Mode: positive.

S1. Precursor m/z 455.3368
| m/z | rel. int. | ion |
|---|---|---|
| 153.054 | 100 |  |
| 125.058 | 53 | C7H9O2+ |
| 135.044 | 24 | C8H7O2+ |
| 154.057 | 17 |  |
| 171.062 | 16 |  |
| 184.076 | 16 | C12H10NO+ |
| 136.113 | 15 |  |
| 167.104 | 14 | C8H13N3O+• |
| 258.271 | 13 |  |
| 416.315 | 13 | C24H40N4O2+• |
| 143.086 | 12 | C11H11+ |
| 97.100 | 12 | C7H13+ |
| 123.087 | 12 |  |
| 370.148 | 12 |  |
| 181.050 | 11 |  |
| 235.206 | 11 | C16H27O+ |
| 374.367 | 11 |  |
| 113.132 | 11 | C8H17+ |
| 251.164 | 11 | C18H21N+• |
| 272.299 | 10 |  |
| 201.160 | 10 | C10H21N2O2+ |
| 298.281 | 10 |  |
Best ion formula, uncertain: C27H43N4O2+. A better scan would help confirm this. Estimated probability 0.73. Eluted at 542 s.

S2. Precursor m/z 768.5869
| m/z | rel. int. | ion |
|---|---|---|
| 184.073 | 100 | C5H15NO4P+ |
| 768.584 | 21 | C44H83NO7P+ (precursor) |
| 709.512 | 11 | C41H74O7P+ (C3H9N lost) |
| 625.513 | 8 |  |
| 146.984 | 8 | C4H4O4P+ |
| 185.081 | 7 | C9H13O4+ |
| 403.311 | 6 |  |
| 477.310 | 5 |  |
| 286.309 | 5 | C18H40NO+ |
| 413.270 | 5 |  |
| 315.305 | 4 | C23H39+ |
| 626.360 | 4 |  |
| 273.300 | 4 |  |
| 381.151 | 4 |  |
| 614.620 | 4 | C42H80NO+ (C2H3O6P lost) |
| 139.149 | 4 |  |
| 292.153 | 4 |  |
| 118.084 | 4 |  |
| 183.205 | 4 |  |
| 231.082 | 4 |  |
| 292.292 | 4 |  |
| 734.602 | 4 |  |
Best ion formula, uncertain: C44H83NO7P+. Estimated probability 0.75. Eluted at 550 s.

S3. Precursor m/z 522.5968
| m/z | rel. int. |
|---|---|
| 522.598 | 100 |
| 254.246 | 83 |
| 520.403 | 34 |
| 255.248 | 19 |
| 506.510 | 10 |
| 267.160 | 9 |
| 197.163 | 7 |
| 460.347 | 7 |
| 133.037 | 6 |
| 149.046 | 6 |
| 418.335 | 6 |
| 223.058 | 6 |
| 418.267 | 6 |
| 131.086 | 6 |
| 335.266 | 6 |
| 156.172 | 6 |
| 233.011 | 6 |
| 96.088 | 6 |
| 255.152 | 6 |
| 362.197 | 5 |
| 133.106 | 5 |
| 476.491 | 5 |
Best ion formula, uncertain: C36H76N+. A better scan would help confirm this. Much of the strong signal is not assigned to this ion. Eluted at 555 s.

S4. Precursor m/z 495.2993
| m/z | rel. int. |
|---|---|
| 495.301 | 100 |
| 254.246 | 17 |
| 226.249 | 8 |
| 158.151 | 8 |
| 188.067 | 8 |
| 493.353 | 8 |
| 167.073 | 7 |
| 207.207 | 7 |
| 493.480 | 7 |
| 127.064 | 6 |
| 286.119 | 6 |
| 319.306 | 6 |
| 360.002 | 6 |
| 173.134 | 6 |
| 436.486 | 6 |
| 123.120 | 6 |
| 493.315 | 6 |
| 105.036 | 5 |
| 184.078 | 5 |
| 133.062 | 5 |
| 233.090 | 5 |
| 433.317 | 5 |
Best ion formula, uncertain: C29H45NaO3P+. This ion alone may not settle the call. Eluted at 556 s.

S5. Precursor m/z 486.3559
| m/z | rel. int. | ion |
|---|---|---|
| 486.356 | 100 | C28H49NNaO4+ (precursor) |
| 374.230 | 76 | C20H33NNaO4+ (C8H16 lost) |
| 375.232 | 19 |  |
| 262.104 | 10 | C12H17NNaO4+ |
| 376.237 | 5 |  |
| 109.101 | 3 |  |
C28H49NNaO4+; most likely C28H49NO4 as [M+Na]+. No structure assigned. Class: Fatty Acyls. This ion alone may not settle the call. Estimated probability 0.76. Eluted at 562 s.

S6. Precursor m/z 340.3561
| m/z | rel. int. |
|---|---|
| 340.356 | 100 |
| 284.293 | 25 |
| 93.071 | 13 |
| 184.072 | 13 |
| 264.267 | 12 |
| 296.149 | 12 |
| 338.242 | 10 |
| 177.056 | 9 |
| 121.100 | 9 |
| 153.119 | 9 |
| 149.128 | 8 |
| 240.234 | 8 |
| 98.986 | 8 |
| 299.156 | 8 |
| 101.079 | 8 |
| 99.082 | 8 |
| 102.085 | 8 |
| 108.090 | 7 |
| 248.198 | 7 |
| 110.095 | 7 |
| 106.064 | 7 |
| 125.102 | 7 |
Low-mass fragments fit 121.100 C9H13+. Eluted at 573 s.

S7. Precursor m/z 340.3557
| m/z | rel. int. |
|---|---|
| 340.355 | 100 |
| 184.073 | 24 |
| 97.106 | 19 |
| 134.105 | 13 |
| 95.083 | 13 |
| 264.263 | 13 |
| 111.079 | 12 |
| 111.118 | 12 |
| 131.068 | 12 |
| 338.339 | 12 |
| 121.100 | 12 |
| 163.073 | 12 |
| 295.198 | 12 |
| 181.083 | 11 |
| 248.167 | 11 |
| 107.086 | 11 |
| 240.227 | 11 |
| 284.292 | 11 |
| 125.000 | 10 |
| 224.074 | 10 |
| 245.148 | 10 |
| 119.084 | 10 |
Low-mass fragments fit 121.100 C9H13+, 111.118 C8H15+, 107.086 C8H11+. Eluted at 575 s.

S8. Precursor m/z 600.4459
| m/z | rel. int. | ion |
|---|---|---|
| 225.075 | 100 | C11H13O5+ |
| 207.065 | 22 | C11H11O4+ |
| 226.077 | 17 |  |
| 281.137 | 11 | C15H21O5+ |
| 161.059 | 9 | C10H9O2+ |
| 179.068 | 8 |  |
| 151.073 | 7 |  |
| 243.083 | 6 |  |
| 197.077 | 6 |  |
| 189.052 | 5 |  |
| 227.085 | 5 | C18H11+ |
| 115.086 | 4 |  |
| 488.291 | 4 |  |
| 264.123 | 4 | C14H18NO4+ |
| 253.142 | 3 |  |
| 208.070 | 3 |  |
| 323.267 | 3 |  |
| 225.893 | 3 |  |
C33H62NO8+; most likely C33H58O8 as [M+NH4]+. No structure assigned. Estimated probability 0.78. Eluted at 577 s.

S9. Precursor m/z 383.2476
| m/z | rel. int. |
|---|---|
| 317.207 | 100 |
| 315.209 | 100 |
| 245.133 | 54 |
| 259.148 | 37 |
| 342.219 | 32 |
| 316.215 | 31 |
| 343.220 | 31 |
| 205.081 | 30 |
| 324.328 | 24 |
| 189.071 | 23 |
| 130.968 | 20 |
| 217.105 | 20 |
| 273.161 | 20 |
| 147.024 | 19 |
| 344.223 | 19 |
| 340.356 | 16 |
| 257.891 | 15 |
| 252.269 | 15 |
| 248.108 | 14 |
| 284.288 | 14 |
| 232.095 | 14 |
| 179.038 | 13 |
Best ion formula, uncertain: C27H31N2+. A better scan would help confirm this. Much of the strong signal is not assigned to this ion. Eluted at 599 s.

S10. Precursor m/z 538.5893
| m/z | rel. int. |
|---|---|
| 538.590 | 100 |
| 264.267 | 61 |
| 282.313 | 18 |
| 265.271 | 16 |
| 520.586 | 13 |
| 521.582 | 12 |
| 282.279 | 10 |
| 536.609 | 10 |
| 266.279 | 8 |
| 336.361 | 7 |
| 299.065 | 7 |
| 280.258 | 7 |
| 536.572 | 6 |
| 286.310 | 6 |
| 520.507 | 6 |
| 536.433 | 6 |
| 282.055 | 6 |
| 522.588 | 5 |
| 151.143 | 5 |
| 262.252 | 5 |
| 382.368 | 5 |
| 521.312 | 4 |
Best ion formula, uncertain: C36H76NO+. Eluted at 635 s.

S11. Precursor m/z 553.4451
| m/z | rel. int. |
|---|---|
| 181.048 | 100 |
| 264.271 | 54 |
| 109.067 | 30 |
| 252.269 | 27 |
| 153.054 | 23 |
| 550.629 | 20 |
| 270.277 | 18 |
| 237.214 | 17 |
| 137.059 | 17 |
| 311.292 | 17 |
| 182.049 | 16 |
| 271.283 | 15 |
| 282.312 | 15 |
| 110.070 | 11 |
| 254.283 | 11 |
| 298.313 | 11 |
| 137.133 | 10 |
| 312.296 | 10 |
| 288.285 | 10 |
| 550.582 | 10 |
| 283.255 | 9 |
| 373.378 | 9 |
Low-mass fragments fit 137.133 C10H17+. Eluted at 639 s.

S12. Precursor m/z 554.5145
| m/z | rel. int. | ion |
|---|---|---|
| 264.267 | 100 | C18H34N+ |
| 181.049 | 33 |  |
| 252.268 | 33 | C17H34N+ |
| 282.278 | 23 | C18H36NO+ |
| 270.278 | 19 | C17H36NO+ |
| 265.270 | 18 |  |
| 253.270 | 16 |  |
| 311.293 | 12 | C20H39O2+ |
| 109.066 | 6 |  |
| 518.493 | 5 | C34H64NO2+ (2 H2O lost) |
| 283.280 | 5 |  |
| 206.047 | 5 |  |
| 419.417 | 5 |  |
| 272.264 | 5 |  |
| 539.525 | 5 |  |
| 313.289 | 5 |  |
| 552.562 | 4 |  |
| 125.100 | 4 |  |
| 267.283 | 4 |  |
| 506.497 | 4 |  |
| 552.483 | 4 |  |
| 283.255 | 4 |  |
Probably Cer 34:1;O3, C34H67NO4, as [M+H]+. Estimated probability 0.75. Eluted at 643 s.

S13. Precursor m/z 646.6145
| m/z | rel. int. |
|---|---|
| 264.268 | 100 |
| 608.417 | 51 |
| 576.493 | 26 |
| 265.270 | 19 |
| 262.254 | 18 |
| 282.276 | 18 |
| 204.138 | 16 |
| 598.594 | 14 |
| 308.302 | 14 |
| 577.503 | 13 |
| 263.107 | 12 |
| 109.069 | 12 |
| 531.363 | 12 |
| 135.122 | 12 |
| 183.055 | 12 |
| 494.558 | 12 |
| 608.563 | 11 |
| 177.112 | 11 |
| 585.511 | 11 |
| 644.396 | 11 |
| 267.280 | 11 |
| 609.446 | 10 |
Best ion formula, uncertain: C42H80NO3+. A better scan would help confirm this. Much of the strong signal is not assigned to this ion. Eluted at 643 s.

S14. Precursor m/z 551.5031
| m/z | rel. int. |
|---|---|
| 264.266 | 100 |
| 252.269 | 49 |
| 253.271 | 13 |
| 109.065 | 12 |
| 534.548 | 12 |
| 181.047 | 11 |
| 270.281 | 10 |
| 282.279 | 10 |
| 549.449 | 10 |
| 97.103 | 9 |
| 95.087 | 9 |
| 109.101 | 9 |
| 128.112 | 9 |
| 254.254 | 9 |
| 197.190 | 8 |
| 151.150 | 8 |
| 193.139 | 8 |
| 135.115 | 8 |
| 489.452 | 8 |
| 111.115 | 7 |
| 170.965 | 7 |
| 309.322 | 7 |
Best ion formula, uncertain: C35H67O4+. This spectrum alone may not be enough to confirm it. Much of the strong signal is not assigned to this ion. Eluted at 649 s.

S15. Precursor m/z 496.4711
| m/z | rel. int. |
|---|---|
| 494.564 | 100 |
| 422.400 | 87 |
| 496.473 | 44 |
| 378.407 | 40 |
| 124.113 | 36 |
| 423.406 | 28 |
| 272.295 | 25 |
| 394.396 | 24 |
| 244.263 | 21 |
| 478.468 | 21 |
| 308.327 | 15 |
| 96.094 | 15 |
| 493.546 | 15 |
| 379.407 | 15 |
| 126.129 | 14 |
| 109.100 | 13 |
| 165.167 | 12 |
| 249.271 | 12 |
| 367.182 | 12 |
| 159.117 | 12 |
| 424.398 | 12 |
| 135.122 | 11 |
Low-mass fragments fit 159.117 C12H15+, 124.113 C8H14N+. Eluted at 654 s.

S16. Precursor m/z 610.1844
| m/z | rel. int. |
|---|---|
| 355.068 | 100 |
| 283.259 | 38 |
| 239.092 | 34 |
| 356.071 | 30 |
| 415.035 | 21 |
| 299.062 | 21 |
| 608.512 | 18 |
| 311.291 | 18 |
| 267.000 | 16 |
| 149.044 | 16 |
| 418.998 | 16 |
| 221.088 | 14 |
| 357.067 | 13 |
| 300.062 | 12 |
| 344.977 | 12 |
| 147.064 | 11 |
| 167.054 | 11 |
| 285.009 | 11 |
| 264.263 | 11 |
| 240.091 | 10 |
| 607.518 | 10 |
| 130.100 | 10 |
Reads as siloxane background ion. A better scan would help confirm this. Estimated probability 0.77. Eluted at 667 s.

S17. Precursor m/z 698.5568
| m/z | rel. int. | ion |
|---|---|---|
| 253.069 | 100 | C12H13O6+ |
| 181.048 | 18 | C9H9O4+ |
| 560.501 | 17 | C36H66NO3+ (C4H10O5 lost) |
| 309.132 | 16 | C16H21O6+ |
| 209.079 | 15 | C11H13O4+ |
| 254.074 | 12 |  |
| 327.143 | 11 | C16H23O7+ |
| 235.058 | 11 | C12H11O5+ |
| 561.505 | 7 |  |
| 191.069 | 7 | C11H11O3+ |
| 271.080 | 7 | C12H15O7+ |
| 207.064 | 6 | C11H11O4+ |
| 182.050 | 6 |  |
| 163.074 | 5 | C10H11O2+ |
| 310.134 | 4 |  |
| 562.508 | 3 |  |
| 181.085 | 3 |  |
Best ion formula, uncertain: C40H76NO8+. Estimated probability 0.69. Eluted at 674 s.

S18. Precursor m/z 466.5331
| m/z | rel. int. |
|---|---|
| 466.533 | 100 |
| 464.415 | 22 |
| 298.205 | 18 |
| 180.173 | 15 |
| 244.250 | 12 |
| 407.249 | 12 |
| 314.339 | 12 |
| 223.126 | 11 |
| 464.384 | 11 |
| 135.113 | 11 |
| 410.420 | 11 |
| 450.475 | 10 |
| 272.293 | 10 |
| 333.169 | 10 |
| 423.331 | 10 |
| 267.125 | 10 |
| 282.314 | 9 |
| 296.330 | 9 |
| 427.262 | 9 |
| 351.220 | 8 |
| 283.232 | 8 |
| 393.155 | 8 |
Best ion formula, uncertain: C32H68N+. A better scan would help confirm this. Much of the strong signal is not assigned to this ion. Eluted at 677 s.

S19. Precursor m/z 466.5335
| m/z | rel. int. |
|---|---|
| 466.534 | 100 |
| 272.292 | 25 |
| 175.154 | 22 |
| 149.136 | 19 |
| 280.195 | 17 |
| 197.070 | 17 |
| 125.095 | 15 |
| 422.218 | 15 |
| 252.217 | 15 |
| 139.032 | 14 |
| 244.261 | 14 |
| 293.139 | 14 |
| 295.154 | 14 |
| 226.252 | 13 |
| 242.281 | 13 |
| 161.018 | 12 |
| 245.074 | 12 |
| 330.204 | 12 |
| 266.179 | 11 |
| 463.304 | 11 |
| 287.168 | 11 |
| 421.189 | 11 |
Best ion formula, uncertain: C32H68N+. A better scan would help confirm this. Much of the strong signal is not assigned to this ion. Eluted at 687 s.

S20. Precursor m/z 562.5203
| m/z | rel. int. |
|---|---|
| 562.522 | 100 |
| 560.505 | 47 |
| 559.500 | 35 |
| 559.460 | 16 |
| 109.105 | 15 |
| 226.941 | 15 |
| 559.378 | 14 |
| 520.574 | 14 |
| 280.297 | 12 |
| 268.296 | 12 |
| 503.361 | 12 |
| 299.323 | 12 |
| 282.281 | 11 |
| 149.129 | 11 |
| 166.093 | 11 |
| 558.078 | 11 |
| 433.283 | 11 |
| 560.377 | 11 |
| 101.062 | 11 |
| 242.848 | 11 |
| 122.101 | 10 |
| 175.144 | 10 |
Unassigned. Eluted at 696 s.

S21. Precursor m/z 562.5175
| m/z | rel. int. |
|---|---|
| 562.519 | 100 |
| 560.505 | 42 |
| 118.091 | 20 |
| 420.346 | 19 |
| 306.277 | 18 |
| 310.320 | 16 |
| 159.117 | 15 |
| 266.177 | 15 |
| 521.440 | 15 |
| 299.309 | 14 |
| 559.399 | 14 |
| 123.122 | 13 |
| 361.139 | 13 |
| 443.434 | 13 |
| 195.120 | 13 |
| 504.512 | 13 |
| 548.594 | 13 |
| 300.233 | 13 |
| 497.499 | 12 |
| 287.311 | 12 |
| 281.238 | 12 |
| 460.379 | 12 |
Not annotated. Eluted at 697 s.

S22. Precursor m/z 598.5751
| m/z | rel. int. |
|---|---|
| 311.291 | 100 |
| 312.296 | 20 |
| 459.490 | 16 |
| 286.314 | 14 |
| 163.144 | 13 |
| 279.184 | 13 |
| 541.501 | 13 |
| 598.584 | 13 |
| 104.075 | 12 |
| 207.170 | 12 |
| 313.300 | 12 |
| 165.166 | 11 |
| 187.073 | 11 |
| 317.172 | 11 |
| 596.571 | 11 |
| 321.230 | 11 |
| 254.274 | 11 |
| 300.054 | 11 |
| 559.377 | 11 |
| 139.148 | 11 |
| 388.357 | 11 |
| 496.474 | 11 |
Low-mass fragments fit 139.148 C10H19+. Tentative formulas, best first: C37H76NO4+ 0.25. Eluted at 705 s.

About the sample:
Species: Homo sapiens
MS platform: maXis
Treatment: culture in medium at set pH
Material: cystic fibrosis sputum
Dose: pH 7
Clinical group: cystic fibrosis
Title: WinCF pH Experiment Dec 2015
MassIVE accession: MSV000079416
